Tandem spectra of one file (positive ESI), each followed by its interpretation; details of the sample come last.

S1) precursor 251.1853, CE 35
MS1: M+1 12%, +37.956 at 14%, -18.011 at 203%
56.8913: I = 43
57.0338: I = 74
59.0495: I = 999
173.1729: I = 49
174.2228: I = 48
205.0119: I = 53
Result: Tentatively Tetrapropylene glycol, CC(O)COC(C)COC(C)COC(C)CO (C12H26O5, [M+H]+). RT = 1368 s.
Structure candidates for C12H26O5 [M+H]+, most likely first: Tetrapropylene glycol, CC(O)COC(C)COC(C)COC(C)CO: 65% | CC(O)COC(C)COCC(C)OCC(C)O: 7% | CCC(O)OC(C)COCC(C)OC(O)CC: 4% | something else: 24%
Peak assignments: 57.0338 = C3H5O+ | 59.0495 = C3H7O+

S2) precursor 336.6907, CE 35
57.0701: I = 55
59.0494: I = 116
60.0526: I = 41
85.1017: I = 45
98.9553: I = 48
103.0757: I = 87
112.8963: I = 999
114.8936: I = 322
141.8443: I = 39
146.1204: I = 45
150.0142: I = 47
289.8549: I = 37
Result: Likely inorganic or metal-containing ion. RT = 1368 s

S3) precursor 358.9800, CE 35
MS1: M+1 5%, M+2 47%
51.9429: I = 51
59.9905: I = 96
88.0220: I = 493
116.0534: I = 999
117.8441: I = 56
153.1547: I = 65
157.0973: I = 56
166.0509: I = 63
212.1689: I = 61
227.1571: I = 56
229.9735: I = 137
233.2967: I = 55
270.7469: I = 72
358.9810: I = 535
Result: Probably not a sample metabolite as such: aluminium adduct ion, AlC15H8O7S+. RT = 1369 s

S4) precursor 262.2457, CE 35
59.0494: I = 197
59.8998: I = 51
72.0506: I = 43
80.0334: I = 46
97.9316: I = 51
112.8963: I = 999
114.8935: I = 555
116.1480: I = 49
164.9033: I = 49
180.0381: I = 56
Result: Ion formula C15H33O3+; adduct and structure open. What was isolated is the M+1 isotope of that ion. The spectrum may be mixed. RT = 1369 s

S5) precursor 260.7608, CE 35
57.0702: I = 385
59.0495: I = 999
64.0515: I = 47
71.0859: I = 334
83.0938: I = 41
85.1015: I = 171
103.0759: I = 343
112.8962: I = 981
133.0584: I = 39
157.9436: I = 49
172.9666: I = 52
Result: Unknown. The spectrum may be mixed. RT = 1369 s

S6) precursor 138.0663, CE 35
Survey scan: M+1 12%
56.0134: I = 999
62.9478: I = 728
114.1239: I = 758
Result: Ion formula C6H8N3O+; adduct and structure open. RT = 1369 s

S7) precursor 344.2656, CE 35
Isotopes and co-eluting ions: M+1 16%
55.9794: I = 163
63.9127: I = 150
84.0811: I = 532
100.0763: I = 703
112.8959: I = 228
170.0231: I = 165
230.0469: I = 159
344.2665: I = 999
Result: Unassigned. RT = 1370 s

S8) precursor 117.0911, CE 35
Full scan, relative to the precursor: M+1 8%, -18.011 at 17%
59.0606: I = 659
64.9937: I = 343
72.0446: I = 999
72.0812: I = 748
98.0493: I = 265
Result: Ion formula C6H13O2+; adduct and structure open. May be an in-source fragment. Much of the strong signal is not assigned to this ion. RT = 1370 s

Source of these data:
Sample origin: Vibrio cholerae
Instrument: Thermo Fusion Orbitrap
Strain: N16961 background
Material: bacterial cells
Method: hilic pos
Sample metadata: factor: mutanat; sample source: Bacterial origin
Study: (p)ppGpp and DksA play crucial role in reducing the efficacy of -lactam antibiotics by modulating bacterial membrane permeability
